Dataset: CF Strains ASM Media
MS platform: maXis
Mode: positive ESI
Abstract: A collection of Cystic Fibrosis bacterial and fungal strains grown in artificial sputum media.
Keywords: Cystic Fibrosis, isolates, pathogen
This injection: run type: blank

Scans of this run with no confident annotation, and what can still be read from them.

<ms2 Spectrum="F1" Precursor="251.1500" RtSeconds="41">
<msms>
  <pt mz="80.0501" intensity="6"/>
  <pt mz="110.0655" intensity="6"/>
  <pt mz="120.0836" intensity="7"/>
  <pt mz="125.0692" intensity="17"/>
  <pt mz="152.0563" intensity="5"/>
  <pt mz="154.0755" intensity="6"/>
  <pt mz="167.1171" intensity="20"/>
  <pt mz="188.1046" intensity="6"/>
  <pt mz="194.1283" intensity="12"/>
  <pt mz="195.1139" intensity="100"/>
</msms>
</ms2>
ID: Small ions: 80.0501 C5H6N+. Ranked ion formulas (unconfirmed): C12H19N4O2+ 0.16.

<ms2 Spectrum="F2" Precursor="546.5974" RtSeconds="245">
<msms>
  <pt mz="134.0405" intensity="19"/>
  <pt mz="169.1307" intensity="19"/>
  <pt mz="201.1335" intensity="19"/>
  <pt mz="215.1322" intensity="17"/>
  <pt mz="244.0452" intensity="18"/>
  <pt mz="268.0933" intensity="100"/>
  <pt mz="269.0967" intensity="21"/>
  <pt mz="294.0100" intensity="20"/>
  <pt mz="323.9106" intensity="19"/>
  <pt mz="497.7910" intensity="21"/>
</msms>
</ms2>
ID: No annotation.

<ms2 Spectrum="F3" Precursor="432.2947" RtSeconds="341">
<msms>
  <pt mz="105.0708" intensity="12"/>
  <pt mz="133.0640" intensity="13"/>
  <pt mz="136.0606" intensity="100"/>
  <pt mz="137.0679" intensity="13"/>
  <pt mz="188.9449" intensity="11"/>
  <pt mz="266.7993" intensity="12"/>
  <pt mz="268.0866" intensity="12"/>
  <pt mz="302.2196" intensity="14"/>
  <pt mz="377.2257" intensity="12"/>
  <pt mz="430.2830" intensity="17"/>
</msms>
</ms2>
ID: Small ions: 105.0708 C8H9+.

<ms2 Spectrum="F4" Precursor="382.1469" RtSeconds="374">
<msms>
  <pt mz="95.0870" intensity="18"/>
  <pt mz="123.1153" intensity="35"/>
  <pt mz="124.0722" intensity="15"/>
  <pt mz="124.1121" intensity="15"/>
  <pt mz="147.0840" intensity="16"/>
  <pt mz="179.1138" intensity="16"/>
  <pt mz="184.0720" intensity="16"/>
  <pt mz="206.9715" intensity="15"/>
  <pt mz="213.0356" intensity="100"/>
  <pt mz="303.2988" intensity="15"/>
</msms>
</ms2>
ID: Small ions: 124.1121 C8H14N+.

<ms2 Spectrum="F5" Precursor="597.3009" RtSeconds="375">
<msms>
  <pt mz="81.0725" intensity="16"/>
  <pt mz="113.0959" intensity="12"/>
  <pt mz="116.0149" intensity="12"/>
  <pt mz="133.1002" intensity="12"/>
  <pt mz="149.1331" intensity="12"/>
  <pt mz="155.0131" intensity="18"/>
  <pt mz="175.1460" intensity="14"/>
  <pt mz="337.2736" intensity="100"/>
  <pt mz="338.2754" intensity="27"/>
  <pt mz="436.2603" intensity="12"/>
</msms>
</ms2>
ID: A weak lead: LPI 18:2, C27H49O12P, [M+H]+. A better scan would help confirm this.
Peak formulas, by exact mass: m/z 113.0959 C7H13O+; m/z 133.1002 C10H13+; m/z 149.1331 C11H17+; m/z 337.2736 C21H37O3+

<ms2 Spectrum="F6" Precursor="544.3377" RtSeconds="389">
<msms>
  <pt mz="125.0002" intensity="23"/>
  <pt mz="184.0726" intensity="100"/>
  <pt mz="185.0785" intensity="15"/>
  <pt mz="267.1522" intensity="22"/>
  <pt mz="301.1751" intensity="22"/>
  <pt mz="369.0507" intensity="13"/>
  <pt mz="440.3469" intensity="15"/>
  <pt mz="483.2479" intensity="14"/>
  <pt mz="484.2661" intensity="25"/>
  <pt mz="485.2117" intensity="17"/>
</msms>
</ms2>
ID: C28H51NO7P+; most likely C28H50NO7P as [M+H]+. No structure assigned. A better scan would help confirm this.
Peak formulas, by exact mass: m/z 125.0002 C2H6O4P+; m/z 184.0726 C5H15NO4P+; m/z 301.1751 C12H30O6P+

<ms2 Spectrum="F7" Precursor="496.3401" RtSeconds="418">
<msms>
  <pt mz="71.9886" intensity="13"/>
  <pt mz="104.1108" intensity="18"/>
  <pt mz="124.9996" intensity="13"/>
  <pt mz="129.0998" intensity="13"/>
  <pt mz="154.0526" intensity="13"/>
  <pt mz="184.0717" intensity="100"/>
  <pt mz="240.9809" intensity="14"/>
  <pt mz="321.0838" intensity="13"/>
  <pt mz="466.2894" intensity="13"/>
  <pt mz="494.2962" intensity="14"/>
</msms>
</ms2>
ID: Ion formula C24H51NO7P+; adduct and structure open.

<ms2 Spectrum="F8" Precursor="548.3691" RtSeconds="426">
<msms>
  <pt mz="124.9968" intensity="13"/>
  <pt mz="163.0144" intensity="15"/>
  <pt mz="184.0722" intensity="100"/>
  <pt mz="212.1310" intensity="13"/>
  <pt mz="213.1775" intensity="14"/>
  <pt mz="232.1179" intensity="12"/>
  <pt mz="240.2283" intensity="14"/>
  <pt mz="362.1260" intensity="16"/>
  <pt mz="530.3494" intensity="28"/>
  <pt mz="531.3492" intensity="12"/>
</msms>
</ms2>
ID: Ion formula probably C28H55NO7P+. Likely class: Glycerophospholipids.
Peak formulas, by exact mass: m/z 163.0144 C5H8O4P+; m/z 184.0722 C5H15NO4P+; m/z 531.3492 C28H52O7P+ (loss of NH3)

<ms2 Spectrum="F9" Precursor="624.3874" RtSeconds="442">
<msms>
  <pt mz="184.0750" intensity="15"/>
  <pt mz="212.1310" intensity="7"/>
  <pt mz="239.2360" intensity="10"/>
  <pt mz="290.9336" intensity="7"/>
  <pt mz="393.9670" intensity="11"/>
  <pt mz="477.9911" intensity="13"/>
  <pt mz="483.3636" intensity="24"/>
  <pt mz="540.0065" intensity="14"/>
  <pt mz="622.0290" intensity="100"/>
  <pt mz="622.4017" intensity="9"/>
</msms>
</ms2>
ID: Ion formula probably C30H59NO10P+. Much of the strong signal is not assigned to this ion.

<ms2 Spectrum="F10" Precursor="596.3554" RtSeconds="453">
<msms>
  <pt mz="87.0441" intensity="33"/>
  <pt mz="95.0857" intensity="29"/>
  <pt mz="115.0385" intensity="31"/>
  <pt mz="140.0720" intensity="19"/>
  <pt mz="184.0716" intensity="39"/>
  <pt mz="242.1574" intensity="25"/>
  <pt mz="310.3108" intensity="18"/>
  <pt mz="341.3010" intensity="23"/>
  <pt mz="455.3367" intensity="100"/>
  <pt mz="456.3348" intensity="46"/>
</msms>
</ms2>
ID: Neutral losses: C2H8NO4P to 455.3367. Small ions: 140.0720 C7H10NO2+, 95.0857 C7H11+, 87.0441 C4H7O2+.

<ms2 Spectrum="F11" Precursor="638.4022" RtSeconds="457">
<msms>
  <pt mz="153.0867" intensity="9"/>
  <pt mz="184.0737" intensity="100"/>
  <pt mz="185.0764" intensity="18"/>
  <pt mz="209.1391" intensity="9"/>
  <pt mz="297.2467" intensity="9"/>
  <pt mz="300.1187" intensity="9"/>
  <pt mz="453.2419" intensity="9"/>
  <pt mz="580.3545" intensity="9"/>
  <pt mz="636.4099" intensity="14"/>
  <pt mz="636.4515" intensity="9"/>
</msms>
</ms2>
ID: Unknown.

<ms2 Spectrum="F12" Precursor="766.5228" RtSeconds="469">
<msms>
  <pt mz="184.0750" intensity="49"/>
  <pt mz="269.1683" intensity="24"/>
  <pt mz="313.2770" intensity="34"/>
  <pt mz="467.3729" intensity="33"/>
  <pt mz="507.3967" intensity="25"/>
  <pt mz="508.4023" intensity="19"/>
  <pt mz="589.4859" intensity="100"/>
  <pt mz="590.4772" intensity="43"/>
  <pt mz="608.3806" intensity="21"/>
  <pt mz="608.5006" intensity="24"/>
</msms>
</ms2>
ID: Not annotated.

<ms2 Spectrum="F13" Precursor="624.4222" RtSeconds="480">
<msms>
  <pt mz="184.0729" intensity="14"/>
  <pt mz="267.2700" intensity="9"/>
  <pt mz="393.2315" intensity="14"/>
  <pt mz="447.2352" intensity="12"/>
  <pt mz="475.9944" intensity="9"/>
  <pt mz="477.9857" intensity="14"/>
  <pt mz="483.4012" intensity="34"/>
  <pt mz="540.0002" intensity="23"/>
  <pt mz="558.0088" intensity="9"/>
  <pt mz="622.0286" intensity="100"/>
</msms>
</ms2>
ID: Neutral losses: C2H8NO4P to 483.4012.

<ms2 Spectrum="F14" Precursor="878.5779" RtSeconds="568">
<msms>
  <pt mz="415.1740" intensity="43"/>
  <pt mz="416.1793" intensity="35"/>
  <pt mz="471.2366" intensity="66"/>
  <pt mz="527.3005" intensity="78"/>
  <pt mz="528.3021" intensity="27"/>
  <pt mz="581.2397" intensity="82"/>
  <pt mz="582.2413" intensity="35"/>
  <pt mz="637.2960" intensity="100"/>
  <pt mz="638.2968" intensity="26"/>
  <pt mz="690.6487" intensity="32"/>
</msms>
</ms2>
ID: Ion formula probably C45H85NO13P+.
Peak formulas, by exact mass: m/z 527.3005 C24H48O10P+; m/z 581.2397 C25H42O13P+; m/z 637.2960 C29H50O13P+

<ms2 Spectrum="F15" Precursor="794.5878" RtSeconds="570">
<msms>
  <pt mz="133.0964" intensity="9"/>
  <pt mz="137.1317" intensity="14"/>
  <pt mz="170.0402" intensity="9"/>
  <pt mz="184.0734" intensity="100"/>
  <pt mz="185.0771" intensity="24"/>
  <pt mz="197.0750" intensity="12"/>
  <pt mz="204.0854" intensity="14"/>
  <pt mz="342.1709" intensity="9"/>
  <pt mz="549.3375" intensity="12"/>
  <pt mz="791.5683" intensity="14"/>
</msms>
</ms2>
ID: Likely the lipid PC 34:0;O2 (C42H84NO10P, [M+H]+).
Peak formulas, by exact mass: m/z 137.1317 C10H17+; m/z 184.0734 C5H15NO4P+; m/z 204.0854 C8H14NO5+; m/z 342.1709 C20H24NO4+

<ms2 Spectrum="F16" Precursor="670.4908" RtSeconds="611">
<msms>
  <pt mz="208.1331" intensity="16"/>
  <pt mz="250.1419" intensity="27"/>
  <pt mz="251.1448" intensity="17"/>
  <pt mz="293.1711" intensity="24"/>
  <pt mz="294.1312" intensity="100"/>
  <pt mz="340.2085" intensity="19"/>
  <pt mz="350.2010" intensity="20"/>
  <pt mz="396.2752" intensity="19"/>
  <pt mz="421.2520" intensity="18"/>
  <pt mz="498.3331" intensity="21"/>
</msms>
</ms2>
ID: Unassigned.

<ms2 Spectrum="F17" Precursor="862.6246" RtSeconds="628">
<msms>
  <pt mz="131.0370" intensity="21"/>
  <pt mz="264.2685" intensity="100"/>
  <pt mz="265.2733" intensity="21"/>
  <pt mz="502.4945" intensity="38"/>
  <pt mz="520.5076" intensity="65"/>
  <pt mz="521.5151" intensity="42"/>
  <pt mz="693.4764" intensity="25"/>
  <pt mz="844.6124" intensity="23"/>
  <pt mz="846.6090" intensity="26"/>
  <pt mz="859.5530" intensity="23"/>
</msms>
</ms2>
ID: C46H88NO13+; most likely C46H87NO13 as [M+H]+. No structure assigned. Likely class: Sphingolipids.
Peak formulas, by exact mass: m/z 264.2685 C18H34N+; m/z 502.4945 C34H64NO+; m/z 520.5076 C34H66NO2+; m/z 693.4764 C36H69O12+; m/z 844.6124 C46H86NO12+ (loss of H2O)

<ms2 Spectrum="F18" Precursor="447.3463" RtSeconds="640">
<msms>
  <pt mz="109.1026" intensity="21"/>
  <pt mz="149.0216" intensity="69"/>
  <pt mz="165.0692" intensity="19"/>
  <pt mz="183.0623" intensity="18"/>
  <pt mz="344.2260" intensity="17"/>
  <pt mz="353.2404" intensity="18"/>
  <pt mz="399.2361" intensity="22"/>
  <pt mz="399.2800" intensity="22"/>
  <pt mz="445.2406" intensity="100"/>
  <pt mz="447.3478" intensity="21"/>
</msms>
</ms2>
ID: Ion formula probably C28H47O4+. Much of the strong signal is not assigned to this ion.

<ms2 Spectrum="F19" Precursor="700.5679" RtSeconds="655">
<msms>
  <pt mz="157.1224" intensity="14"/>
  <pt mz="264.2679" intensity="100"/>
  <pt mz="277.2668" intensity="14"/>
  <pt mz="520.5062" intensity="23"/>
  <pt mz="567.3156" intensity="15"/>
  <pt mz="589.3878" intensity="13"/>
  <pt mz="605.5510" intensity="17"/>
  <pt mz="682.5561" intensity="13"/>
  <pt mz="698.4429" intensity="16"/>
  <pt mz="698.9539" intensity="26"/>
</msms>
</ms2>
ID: C40H78NO8+; most likely C40H77NO8 as [M+H]+. No structure assigned. A better scan would help confirm this.
Peak formulas, by exact mass: m/z 157.1224 C9H17O2+; m/z 264.2679 C18H34N+; m/z 520.5062 C34H66NO2+; m/z 605.5510 C39H73O4+ (loss of CH5NO4); m/z 682.5561 C40H76NO7+ (loss of H2O)

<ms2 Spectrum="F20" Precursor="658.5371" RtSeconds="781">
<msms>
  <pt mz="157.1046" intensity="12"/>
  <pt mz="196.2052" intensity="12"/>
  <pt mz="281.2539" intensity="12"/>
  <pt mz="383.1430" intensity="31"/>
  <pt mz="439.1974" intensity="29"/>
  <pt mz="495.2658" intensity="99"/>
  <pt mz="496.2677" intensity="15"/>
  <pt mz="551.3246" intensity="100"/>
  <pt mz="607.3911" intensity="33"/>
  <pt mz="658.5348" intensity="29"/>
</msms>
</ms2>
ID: Ion formula probably C41H72NO5+. Much of the strong signal is not assigned to this ion.
